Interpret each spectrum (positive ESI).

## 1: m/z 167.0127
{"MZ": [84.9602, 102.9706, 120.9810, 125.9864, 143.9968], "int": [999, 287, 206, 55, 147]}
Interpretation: Reads as inorganic or metal-containing ion. Confidence 0.80. Observed at 128 s.

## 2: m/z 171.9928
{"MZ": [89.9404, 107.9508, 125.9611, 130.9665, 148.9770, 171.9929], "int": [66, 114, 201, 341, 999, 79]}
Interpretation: Reads as inorganic or metal-containing ion. Confidence 0.80. Observed at 123 s.

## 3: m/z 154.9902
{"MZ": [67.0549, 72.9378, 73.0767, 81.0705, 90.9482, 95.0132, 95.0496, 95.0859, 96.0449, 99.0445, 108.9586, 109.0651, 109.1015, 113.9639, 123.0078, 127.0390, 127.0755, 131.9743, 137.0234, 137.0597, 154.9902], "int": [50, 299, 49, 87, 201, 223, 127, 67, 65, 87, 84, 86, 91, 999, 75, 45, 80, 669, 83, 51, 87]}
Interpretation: Reads as iron adduct ion (FeC4H7N2O+). Confidence 0.96. Observed at 118 s.

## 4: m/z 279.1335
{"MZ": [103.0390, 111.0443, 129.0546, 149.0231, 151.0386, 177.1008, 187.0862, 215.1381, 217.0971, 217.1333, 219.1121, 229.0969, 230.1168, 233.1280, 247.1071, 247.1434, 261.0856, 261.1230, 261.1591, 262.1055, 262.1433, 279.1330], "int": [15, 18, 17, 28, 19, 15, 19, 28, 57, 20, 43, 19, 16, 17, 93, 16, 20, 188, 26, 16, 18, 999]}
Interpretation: Tentative composition C14H19N2O4+. Confidence 0.60. Observed at 118 s.
Peaks: 103.0390: C4H7O3+ loss of C10H12N2O; 111.0443: C6H7O2+ loss of C8H12N2O2; 129.0546: C6H9O3+ loss of C8H10N2O; 149.0231: C8H5O3+ loss of C6H14N2O; 151.0386: C8H7O3+ loss of C6H12N2O; 187.0862: C11H11N2O+ loss of C3H8O3; 217.0971: C12H13N2O2+ loss of C2H6O2; 217.1333: C13H17N2O+ loss of CH2O3; 229.0969: C13H13N2O2+ loss of CH6O2; 233.1280: C13H17N2O2+ loss of CH2O2; 247.1071: C13H15N2O3+ loss of CH4O; 261.1230: C14H17N2O3+ loss of H2O; 279.1330: C14H19N2O4+ (precursor)

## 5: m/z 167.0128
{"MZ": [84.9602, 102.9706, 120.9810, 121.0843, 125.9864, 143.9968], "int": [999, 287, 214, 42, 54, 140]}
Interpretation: Reads as inorganic or metal-containing ion. Confidence 0.80. Observed at 110 s.

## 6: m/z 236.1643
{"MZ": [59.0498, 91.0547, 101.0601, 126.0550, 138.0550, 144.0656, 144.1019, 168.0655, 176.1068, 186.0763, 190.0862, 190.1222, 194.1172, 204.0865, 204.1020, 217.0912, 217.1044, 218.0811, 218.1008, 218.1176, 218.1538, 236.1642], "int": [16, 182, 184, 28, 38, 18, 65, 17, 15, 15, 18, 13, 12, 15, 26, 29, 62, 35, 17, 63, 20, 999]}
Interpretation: Composition C14H22NO2+; not identified further. Confidence 0.99. Observed at 128 s.
Peaks: 59.0498: C3H7O+ loss of C11H15NO; 91.0547: C7H7+ loss of C7H15NO2; 101.0601: C5H9O2+ loss of C9H13N; 126.0550: C6H8NO2+ loss of C8H14; 138.0550: C7H8NO2+ loss of C7H14; 144.1019: C7H14NO2+ loss of C7H8; 176.1068: C11H14NO+ loss of C3H8O; 190.1222: C12H16NO+ loss of C2H6O; 194.1172: C11H16NO2+ loss of C3H6; 218.1538: C14H20NO+ loss of H2O; 236.1642: C14H22NO2+ (precursor)
Ranked candidates: benzyl-(4-methoxy-4-oxobutyl)-dimethylazanium, COC(=O)CCC[N+](C)(C)Cc1ccccc1 as [M]+ 0.24; 5-(1-phenylpropan-2-ylamino)pentanoic acid, CC(Cc1ccccc1)NCCCCC(=O)O as [M+H]+ 0.05; none of these 0.71

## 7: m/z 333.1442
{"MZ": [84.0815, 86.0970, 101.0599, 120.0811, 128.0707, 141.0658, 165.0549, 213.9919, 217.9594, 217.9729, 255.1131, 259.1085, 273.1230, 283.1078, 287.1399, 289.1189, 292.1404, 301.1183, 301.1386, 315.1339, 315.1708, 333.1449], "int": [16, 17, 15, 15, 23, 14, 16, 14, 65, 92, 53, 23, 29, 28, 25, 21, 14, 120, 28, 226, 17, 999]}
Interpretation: Tentative composition C17H21N2O5+. Confidence 0.65. Observed at 125 s.
Peaks: 84.0815: C5H10N+; 86.0970: C5H12N+; 101.0599: C5H9O2+; 120.0811: C8H10N+; 128.0707: C6H10NO2+; 141.0658: C6H9N2O2+ loss of C11H12O3; 165.0549: C9H9O3+ loss of C8H12N2O2; 255.1131: C15H15N2O2+ loss of C2H6O3; 259.1085: C14H15N2O3+ loss of C3H6O2; 273.1230: C15H17N2O3+ loss of C2H4O2; 283.1078: C16H15N2O3+ loss of CH6O2; 287.1399: C16H19N2O3+ loss of CH2O2; 289.1189: C15H17N2O4+ loss of C2H4O; 301.1183: C16H17N2O4+ loss of CH4O; 315.1339: C17H19N2O4+ loss of H2O; 333.1449: C17H21N2O5+ (precursor)

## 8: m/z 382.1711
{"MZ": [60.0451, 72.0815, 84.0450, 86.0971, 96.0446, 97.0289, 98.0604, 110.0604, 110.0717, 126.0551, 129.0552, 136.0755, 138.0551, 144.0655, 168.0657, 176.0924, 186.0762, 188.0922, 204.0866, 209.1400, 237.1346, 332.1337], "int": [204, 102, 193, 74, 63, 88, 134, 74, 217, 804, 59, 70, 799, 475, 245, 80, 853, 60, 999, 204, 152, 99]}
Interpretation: Tentative composition C15H28NO10+. This scan alone may not settle the call. Confidence 0.73. Observed at 108 s.
Peaks: 60.0451: C2H6NO+; 72.0815: C4H10N+; 84.0450: C4H6NO+; 86.0971: C5H12N+; 96.0446: C5H6NO+; 97.0289: C5H5O2+; 98.0604: C5H8NO+; 110.0604: C6H8NO+; 126.0551: C6H8NO2+; 129.0552: C6H9O3+; 136.0755: C8H10NO+; 138.0551: C7H8NO2+; 144.0655: C6H10NO3+; 168.0657: C8H10NO3+; 176.0924: C7H14NO4+; 186.0762: C8H12NO4+ loss of C7H16O6; 188.0922: C8H14NO4+ loss of C7H14O6; 204.0866: C8H14NO5+ loss of C7H14O5; 237.1346: C10H21O6+ loss of C5H7NO4; 332.1337: C14H22NO8+ loss of CH6O2

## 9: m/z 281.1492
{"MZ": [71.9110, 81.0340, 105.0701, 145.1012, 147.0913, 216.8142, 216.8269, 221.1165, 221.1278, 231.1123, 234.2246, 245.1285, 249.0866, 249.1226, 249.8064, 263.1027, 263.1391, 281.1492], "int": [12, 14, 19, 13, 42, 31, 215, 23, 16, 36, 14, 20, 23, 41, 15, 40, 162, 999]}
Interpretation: Composition C14H21N2O4+; not identified further. This scan alone may not settle the call. Observed at 114 s.

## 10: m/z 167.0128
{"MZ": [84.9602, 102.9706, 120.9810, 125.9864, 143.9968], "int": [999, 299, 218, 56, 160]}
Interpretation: Reads as inorganic or metal-containing ion. Confidence 0.80. Observed at 134 s.

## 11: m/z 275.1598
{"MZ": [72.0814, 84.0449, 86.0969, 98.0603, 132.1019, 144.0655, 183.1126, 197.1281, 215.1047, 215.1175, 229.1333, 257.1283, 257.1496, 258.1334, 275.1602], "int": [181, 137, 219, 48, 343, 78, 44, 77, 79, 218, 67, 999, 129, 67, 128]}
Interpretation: Ion C12H23N2O5+, likely [M+H]+ of C12H22N2O5; structure open. Observed at 134 s.

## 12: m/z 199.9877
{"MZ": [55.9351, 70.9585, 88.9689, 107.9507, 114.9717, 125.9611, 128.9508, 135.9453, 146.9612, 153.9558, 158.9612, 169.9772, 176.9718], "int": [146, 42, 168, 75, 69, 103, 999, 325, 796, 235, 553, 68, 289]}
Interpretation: Reads as inorganic or metal-containing ion. Confidence 0.80. Observed at 130 s.

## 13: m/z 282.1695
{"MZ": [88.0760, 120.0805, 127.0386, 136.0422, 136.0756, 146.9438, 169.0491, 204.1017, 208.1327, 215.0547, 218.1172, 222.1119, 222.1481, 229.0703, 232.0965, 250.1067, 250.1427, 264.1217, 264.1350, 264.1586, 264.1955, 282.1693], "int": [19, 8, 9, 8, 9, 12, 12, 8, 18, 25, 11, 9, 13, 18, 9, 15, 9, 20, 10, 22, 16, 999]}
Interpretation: Tentative composition C15H24NO4+. Observed at 121 s.

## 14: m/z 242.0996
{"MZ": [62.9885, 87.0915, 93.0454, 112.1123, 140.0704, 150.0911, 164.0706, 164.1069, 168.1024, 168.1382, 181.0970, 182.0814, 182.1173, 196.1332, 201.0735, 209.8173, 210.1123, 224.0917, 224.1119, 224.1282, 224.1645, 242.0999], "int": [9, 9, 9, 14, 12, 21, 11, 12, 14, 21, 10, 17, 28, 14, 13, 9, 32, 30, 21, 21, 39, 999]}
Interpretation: Composition C9H17NNaO5+; not identified further. Another ion of the same compound would help confirm this. Observed at 116 s.

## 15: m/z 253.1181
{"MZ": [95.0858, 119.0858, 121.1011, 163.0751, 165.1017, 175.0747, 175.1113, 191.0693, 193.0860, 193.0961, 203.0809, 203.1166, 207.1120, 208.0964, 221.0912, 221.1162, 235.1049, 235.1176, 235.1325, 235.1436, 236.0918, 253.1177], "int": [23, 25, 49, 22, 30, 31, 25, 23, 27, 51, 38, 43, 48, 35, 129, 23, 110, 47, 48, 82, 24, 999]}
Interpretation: Composition C12H17N2O4+; not identified further. This scan alone may not settle the call. Observed at 122 s.

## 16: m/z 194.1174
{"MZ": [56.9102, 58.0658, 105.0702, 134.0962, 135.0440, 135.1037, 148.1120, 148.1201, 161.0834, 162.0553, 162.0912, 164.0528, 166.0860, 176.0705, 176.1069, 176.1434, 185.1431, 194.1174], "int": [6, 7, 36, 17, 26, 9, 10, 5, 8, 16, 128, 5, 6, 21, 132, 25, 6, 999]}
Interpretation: Ion C11H16NO2+, likely [M+H]+ of C11H15NO2; structure open. Confidence 0.75. Observed at 116 s.
Peaks: 58.0658: C3H8N+ loss of C8H8O2; 105.0702: C8H9+ loss of C3H7NO2; 134.0962: C9H12N+ loss of C2H4O2; 135.0440: C8H7O2+ loss of C3H9N; 148.1120: C10H14N+ loss of CH2O2; 162.0912: C10H12NO+ loss of CH4O; 166.0860: C9H12NO2+ loss of C2H4; 176.1069: C11H14NO+ loss of H2O; 194.1174: C11H16NO2+ (precursor)

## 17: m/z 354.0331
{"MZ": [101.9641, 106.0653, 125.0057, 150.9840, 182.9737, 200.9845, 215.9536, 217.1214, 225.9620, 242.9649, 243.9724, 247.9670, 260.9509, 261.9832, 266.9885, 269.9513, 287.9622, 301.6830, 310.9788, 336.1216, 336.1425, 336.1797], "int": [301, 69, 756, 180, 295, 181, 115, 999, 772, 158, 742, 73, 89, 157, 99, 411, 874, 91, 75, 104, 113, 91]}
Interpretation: Reads as inorganic or metal-containing ion. Confidence 0.80. Observed at 109 s.

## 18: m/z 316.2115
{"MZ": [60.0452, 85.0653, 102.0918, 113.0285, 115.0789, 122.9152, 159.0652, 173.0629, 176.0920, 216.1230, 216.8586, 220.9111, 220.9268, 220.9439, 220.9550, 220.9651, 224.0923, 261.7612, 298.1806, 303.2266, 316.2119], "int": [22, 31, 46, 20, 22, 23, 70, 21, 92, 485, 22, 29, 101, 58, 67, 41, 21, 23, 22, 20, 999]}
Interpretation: Ion C16H30NO5+, likely [M+H]+ of C16H29NO5; structure open. Confidence 0.84. Observed at 112 s.
Peaks: 60.0452: C2H6NO+; 85.0653: C5H9O+; 102.0918: C5H12NO+; 159.0652: C7H11O4+ loss of C9H19NO; 176.0920: C7H14NO4+ loss of C9H16O; 216.1230: C10H18NO4+ loss of C6H12O; 316.2119: C16H30NO5+ (precursor)
Ranked candidates for C16H29NO5 [M+H]+: COC(=O)CCC(=O)OCCN1C(C)(C)CC(O)CC1(C)C 0.14; C=C(CC(=O)OC)OOCCN1C(C)(C)CC(O)CC1(C)C 0.10; none of these 0.76

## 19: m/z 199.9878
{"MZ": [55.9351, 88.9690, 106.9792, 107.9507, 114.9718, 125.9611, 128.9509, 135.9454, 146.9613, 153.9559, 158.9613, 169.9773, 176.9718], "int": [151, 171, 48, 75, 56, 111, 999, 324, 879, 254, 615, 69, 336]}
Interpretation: Reads as inorganic or metal-containing ion. Confidence 0.80. Observed at 111 s.

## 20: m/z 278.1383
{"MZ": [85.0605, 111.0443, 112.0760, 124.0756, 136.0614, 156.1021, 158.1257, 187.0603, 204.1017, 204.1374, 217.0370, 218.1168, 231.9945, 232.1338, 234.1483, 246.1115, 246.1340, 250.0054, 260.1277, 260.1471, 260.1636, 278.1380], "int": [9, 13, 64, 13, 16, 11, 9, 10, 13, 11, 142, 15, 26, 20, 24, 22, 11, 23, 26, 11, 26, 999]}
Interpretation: Tentative composition C15H20NO4+. Observed at 121 s.

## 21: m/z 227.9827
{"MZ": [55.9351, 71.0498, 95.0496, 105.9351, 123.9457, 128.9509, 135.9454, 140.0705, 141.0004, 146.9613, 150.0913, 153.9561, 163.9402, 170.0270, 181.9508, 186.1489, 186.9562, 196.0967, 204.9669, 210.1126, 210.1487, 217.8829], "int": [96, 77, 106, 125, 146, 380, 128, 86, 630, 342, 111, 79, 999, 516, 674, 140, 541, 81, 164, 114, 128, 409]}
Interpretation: Reads as inorganic or metal-containing ion. Confidence 0.80. Observed at 110 s.

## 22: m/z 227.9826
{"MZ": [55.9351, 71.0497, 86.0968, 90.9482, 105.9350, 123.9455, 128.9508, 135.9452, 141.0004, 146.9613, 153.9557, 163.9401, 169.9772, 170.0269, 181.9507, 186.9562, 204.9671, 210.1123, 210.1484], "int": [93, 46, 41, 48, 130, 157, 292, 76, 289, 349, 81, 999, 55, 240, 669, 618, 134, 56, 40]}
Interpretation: Reads as inorganic or metal-containing ion. Confidence 0.80. Observed at 130 s.

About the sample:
Source given for the study: environmental samples
Extract: PPL solid-phase extraction
Material: algae extract 15% in marine DOM
Method: laboratory 8
Dataset: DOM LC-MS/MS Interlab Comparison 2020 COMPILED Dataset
